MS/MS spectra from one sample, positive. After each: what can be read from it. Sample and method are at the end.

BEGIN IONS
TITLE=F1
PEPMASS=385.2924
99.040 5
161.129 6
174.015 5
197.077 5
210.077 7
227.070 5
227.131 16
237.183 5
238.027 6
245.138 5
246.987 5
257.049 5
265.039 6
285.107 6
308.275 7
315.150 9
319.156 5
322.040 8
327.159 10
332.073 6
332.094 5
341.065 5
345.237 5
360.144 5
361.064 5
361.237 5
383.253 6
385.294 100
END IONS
The ion is C20H42NaO5+. This ion alone may not settle the call. Observed at 503 s.

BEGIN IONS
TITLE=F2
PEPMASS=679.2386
149.034 3 C7H5N2O2+
216.924 3
218.835 3
222.107 4
302.161 3 C17H22N2O3+•
337.228 3 C22H29N2O+
339.149 3 C23H19N2O+
347.130 3 C13H24NaO9+
349.144 11
350.145 6
351.148 4
355.172 3
373.178 3
432.168 3 C26H23N3NaO2+
438.139 3 C21H23N2NaO7+•
438.198 3
445.886 4
450.227 4 C27H32NO5+
455.149 3 C28H23O6+
471.688 4
495.166 3
597.231 4 C31H34N4NaO7+ loss of C4H2O2
614.284 3
627.154 4
630.170 5
659.275 3
677.722 3
679.238 100 C35H36N4NaO9+ precursor
END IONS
Tentative composition C35H36N4NaO9+. This ion alone may not settle the call. Observed at 505 s.

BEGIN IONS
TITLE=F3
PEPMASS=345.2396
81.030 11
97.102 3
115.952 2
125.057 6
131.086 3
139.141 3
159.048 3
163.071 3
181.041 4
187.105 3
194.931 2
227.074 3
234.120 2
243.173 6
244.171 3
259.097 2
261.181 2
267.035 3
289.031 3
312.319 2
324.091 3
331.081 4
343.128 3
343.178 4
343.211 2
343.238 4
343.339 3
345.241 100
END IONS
Tentative composition C20H34NaO3+. A better scan would help confirm this. Observed at 509 s.

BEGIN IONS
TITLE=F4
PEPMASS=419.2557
98.951 4
98.984 13 H4O4P+
121.100 5 C9H13+
131.128 4
155.010 31 C3H8O5P+
156.011 4
171.049 4
173.021 4
183.041 100 C5H12O5P+
184.043 22
191.067 5
197.036 5 C9H10O3P+
213.050 4
228.028 4
229.089 4
237.220 18 C16H29O+
239.147 9
259.061 4
265.067 5
284.300 4
363.291 5
375.251 4
377.278 4
389.105 4
399.156 4
409.108 4
417.191 4
417.247 5
END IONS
Tentative composition C21H40O6P+. A better scan would help confirm this. Observed at 509 s.
Candidates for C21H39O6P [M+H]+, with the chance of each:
  CPA(18:1(9Z)/0:0), CCCCCCCCC=CCCCCCCCC(=O)OCC1COP(=O)(O)O1 (0.19)
  CPA(18:1(11Z)/0:0), CCCCCCC=CCCCCCCCCCC(=O)OCC1COP(=O)(O)O1 (0.08)
  CCCCCCCCC=CCCCCCCCC(=O)OC1COP(=O)(O)OC1 (0.03)
  other (0.70)

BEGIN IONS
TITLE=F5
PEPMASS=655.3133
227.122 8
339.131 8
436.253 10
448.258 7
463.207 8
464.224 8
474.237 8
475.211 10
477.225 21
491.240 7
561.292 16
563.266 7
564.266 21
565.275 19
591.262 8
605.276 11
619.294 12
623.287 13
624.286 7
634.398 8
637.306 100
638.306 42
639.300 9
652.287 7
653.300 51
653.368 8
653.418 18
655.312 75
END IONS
Tentative composition C37H43N4O7+. Observed at 513 s.

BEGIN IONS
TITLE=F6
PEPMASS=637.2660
363.159 6
392.194 5 C20H28N2O6+•
420.225 5
462.206 9 C31H28NO3+
463.200 5 C30H27N2O3+
473.190 5
475.201 8 C31H27N2O3+
487.197 6 C27H27N4O5+
489.228 7 C31H29N4O2+
499.208 6
503.207 7
517.230 18
518.230 7
529.224 5 C35H31NO4+•
530.232 6 C35H32NO4+
535.228 9
545.214 30 C30H31N3O7+•
546.216 19
547.229 10 C30H33N3O7+•
563.232 6
564.239 6 C35H34NO6+ loss of CH3N3O
565.243 8 C33H33N4O5+ loss of C3H4O2
573.217 17
574.221 16
591.262 5
619.255 10 C36H35N4O6+ loss of H2O
620.245 11
637.264 100 C36H37N4O7+ precursor
END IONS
Tentative composition C36H37N4O7+. Class: Tetrapyrroles and derivatives. Observed at 515 s.

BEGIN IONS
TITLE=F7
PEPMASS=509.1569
101.063 8
124.945 5
148.138 5
152.036 5
171.055 5
199.089 6
213.151 6
229.091 8
233.071 5
251.068 49 C14H12NaO3+
252.070 9
265.077 7
269.071 6
277.131 5
281.079 100 C17H13O4+
282.076 6
298.117 5
299.084 14
300.093 6
342.139 6
359.148 5
476.000 6
480.084 5
480.992 5
505.349 5
506.313 8
507.252 6
507.329 6
END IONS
Likely formula C29H26O7 ([M+Na]+, ion C29H26NaO7+). A better scan would help confirm this. Observed at 516 s.

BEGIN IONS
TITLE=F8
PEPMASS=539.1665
135.118 5
200.097 4
203.109 4
229.084 7 C12H14NaO3+
230.036 4
233.132 4
235.207 4
249.148 4
259.097 6 C15H15O4+
260.096 5
263.084 4
280.133 6
281.079 100 C15H14NaO4+
281.134 4
282.083 24
292.989 5
299.088 10 C15H16NaO5+
318.079 6
343.182 4
377.194 4
401.114 6 C26H18NaO3+
402.118 4
406.302 6
423.179 4
458.980 4
502.108 5
537.346 4
537.391 10
END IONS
The ion is C30H28NaO8+. A better scan would help confirm this. Observed at 517 s.

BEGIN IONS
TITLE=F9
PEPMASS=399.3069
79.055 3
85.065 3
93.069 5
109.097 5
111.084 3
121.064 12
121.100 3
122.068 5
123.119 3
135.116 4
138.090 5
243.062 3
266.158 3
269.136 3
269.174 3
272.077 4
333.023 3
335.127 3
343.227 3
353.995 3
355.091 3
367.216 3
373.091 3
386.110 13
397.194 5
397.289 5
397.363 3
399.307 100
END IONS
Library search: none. Formula: undetermined. Low-mass fragments fit 135.116 C10H15+, 85.065 C5H9O+. Observed at 517 s.

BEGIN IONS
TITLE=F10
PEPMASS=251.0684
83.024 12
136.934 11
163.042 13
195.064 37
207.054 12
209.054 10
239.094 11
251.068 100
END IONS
Tentative composition C14H12NaO3+. A better scan would help confirm this. Observed at 520 s.

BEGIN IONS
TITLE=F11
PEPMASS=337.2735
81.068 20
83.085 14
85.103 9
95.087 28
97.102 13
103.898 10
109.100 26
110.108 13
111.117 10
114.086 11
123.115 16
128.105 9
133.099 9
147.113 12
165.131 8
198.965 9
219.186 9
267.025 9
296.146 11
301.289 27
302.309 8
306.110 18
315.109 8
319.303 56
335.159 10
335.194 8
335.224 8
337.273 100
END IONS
The ion is C21H37O3+. Observed at 520 s.

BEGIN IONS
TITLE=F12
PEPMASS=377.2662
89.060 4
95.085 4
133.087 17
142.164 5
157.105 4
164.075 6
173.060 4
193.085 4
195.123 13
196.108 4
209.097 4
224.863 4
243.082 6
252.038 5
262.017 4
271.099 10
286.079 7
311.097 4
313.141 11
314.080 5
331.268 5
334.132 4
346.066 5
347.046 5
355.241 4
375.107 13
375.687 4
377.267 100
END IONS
Tentative composition C21H38NaO4+. This ion alone may not settle the call. Observed at 521 s.

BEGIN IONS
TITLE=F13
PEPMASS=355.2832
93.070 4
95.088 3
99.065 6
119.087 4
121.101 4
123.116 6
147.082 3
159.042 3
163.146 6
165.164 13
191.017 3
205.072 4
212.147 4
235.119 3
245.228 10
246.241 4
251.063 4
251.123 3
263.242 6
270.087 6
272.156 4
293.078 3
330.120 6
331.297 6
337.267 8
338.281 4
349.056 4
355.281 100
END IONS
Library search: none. Formula: undetermined. Low-mass fragments fit 121.101 C9H13+, 93.070 C7H9+. Observed at 521 s.

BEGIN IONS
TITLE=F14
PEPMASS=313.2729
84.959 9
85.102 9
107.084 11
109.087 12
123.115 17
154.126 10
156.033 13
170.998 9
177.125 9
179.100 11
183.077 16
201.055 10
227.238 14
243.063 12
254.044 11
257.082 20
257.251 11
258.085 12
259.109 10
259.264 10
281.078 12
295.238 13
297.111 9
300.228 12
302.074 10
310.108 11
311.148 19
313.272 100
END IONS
Tentative composition C19H37O3+. A better scan would help confirm this. Observed at 522 s.

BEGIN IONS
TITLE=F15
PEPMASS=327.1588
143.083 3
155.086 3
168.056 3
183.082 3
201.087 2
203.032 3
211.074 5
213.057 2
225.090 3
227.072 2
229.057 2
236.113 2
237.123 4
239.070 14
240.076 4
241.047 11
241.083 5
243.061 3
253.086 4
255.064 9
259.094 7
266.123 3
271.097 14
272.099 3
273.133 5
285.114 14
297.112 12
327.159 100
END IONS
The ion is C20H23O4+. A better scan would help confirm this. Observed at 523 s.

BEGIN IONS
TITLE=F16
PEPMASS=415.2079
84.949 3
97.028 3
115.077 3
125.058 3
137.095 3
193.126 7
201.173 3
235.066 3
239.157 4
259.093 3
262.956 4
263.051 56
264.064 8
278.076 100 C12H15NaO6+•
279.081 24
280.080 10
283.121 4
287.233 4
307.087 3
319.108 4
372.065 4
383.136 5
387.224 4
389.102 5
395.114 4
401.227 4
413.405 3
415.212 45 C22H32NaO6+ precursor
END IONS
Tentative composition C22H32NaO6+. A better scan would help confirm this. Observed at 524 s.

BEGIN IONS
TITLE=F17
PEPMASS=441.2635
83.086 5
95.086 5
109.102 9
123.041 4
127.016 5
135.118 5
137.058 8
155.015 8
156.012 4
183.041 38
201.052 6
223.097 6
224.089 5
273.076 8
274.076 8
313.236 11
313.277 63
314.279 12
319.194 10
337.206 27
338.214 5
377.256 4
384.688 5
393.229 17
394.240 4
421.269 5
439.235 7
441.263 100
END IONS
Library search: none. Formula: undetermined. Low-mass fragments fit 83.086 C6H11+. Observed at 526 s.

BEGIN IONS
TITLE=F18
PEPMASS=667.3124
300.157 4 C16H20N4O2+•
337.205 4
345.241 7 C20H31N3O2+•
421.198 4 C24H27N3O4+•
449.194 10 C25H27N3O5+•
459.184 4
464.218 4 C26H30N3O5+
475.204 5 C36H27O+
477.193 6
504.258 5 C25H36N4O7+•
505.211 4 C32H29N2O4+
505.257 3
521.253 7
550.238 4
565.228 7
565.287 5
575.265 8 C35H35N4O4+ loss of C3H8O3
576.276 5
578.261 4
579.268 3
593.282 22
594.276 4
621.259 7 C37H37N2O7+ loss of CH6N2
638.315 4
649.294 5
652.289 6 C37H40N4O7+•
665.478 5
667.311 100 C38H43N4O7+ precursor
END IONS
Tentative composition C38H43N4O7+. Observed at 527 s.
Candidates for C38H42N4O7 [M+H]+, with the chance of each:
  COC(=O)CCC1=C(C)c2cc3[nH]c(cc4nc(cc5[nH]c(cc1n2)c(C)c5CCC(=O)OC)C(CCC(=O)OC)=C4C)c(C)c3C(C)=O (0.10)
  C=Cc1c(C)c2cc3nc(c4c5nc(cc6[nH]c(cc1[nH]2)c(C)c6CC)C(C)=C5C(=O)OC4(O)C(=O)OCC)C(CCC(=O)OCC)C3C (0.04)
  COC(=O)CCC1=C(C)C2=NC1=CC1=NC(=Cc3[nH]c(c(=C(C)O)c3C)=CC3=NC(=C2)C(CCC(=O)OC)=C3C)C(C)=C1CCC(=O)OC (0.04)
  other (0.82)

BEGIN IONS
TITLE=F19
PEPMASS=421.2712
85.065 3
95.086 7 C7H11+
98.977 7
109.063 11
109.100 4
137.043 3
138.844 3
141.022 3
155.011 46 C3H8O5P+
155.082 3
156.017 3
159.046 5
169.081 6
173.027 3
183.042 100 C5H12O5P+
184.047 7
233.106 3
263.199 3
317.171 4
327.158 3
343.081 3
355.176 3
387.254 10
404.096 3
404.317 3
405.328 3
419.135 10
419.281 8
END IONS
Tentative composition C21H42O6P+. A better scan would help confirm this. Observed at 529 s.
Candidates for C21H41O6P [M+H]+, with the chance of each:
  CCCCCCCCCCCCCCCC(=O)OC=CCOP(=O)(O)OCC (0.15)
  CCCCCCCC=CCCCCCCCCC1OCC(COP(=O)(O)O)O1 (0.09)
  CPA(18:0/0:0), CCCCCCCCCCCCCCCCCC(=O)OCC1COP(=O)(O)O1 (0.08)
  CCCCCCCCC=CCCCCCCCC1OCC(COP(=O)(O)O)O1 (0.05)
  other (0.63)

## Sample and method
Organism: Citrus sinensis
Instrument: maXis 4G
Preparation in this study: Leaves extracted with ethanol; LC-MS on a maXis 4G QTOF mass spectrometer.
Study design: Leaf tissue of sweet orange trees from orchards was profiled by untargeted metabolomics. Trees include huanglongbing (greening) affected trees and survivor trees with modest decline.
Method: maXis 4G LC-MS
Extract: ethanol
Material: leaf
Project: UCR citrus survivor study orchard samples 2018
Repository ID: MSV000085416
